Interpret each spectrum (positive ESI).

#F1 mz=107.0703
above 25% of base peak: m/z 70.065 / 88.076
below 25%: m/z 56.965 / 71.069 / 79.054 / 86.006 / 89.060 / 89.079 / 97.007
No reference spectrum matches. No formula scored well. Fragments with one fitting formula: 89.060 C4H9O2+, 70.065 C4H8N+. Retention time: 21 s.

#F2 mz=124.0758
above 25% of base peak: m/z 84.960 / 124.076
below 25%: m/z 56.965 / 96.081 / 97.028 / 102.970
Tentative composition C7H10NO+. This scan alone may not settle the call. Retention time: 22 s.

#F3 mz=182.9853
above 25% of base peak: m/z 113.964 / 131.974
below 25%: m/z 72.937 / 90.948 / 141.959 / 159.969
Reads as inorganic or metal-containing ion. Retention time: 23 s.

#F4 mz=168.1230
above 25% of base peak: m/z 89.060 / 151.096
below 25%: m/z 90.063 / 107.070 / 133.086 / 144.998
Fragments: 151.096 C6H15O4+, 133.086 C6H13O3+, 107.070 C4H11O3+, 89.060 C4H9O2+. Likely Triethylene glycol, OCCOCCOCCO (C6H14O4, [M+NH4]+). Class: Organooxygen compounds. Retention time: 24 s.
Chance of each structure for C6H14O4 [M+NH4]+: Triethylene glycol, OCCOCCOCCO 0.79; other 0.21

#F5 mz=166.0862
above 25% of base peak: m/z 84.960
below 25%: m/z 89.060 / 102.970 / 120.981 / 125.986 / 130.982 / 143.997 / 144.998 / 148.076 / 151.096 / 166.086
The ion is C9H12NO2+. Much of the strong signal is not assigned to this ion. Retention time: 22 s.

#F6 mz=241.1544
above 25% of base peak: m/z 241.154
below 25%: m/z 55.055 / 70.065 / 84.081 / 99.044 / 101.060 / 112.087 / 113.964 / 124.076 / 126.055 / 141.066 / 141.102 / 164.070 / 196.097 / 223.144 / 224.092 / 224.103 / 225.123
Fragments: 223.144 C12H19N2O2+, 196.097 C10H14NO3+, 101.060 C5H9O2+, 70.065 C4H8N+. C12H21N2O3+; most likely C12H20N2O3 as [M+H]+. No structure assigned. Retention time: 22 s.

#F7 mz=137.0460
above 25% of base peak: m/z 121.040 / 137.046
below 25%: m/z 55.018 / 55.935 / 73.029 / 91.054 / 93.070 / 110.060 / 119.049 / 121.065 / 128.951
The ion is C5H5N4O+. This scan alone may not settle the call. Retention time: 20 s.

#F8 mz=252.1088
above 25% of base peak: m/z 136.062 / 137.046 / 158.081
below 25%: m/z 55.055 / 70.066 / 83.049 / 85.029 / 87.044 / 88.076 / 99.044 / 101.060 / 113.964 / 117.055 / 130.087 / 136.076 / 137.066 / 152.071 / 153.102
Fragments: 158.081 C7H12NO3+, 136.062 C5H6N5+. [M+H]+ of C10H13N5O3; probably Deoxyadenosine, Nc1ncnc2c1ncn2C1CC(O)C(CO)O1 or a near isomer. Retention time: 23 s.
Chance of each structure for C10H13N5O3 [M+H]+: Deoxyadenosine, Nc1ncnc2c1ncn2C1CC(O)C(CO)O1 0.16; cordycepin, Nc1ncnc2c1ncn2C1OC(CO)CC1O 0.09; 5'-deoxyadenosine, CC1OC(n2cnc3c(N)ncnc32)C(O)C1O 0.04; other 0.71

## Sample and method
Sample origin: Homo sapiens
Instrument: Q Exactive
Study design: Stool metabolomics of people with schizophrenia in an aging study, measured by untargeted LC-MS in positive mode across two plates.
Sample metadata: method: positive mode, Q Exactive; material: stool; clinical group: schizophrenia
Data set: Schizophrenia and aging study
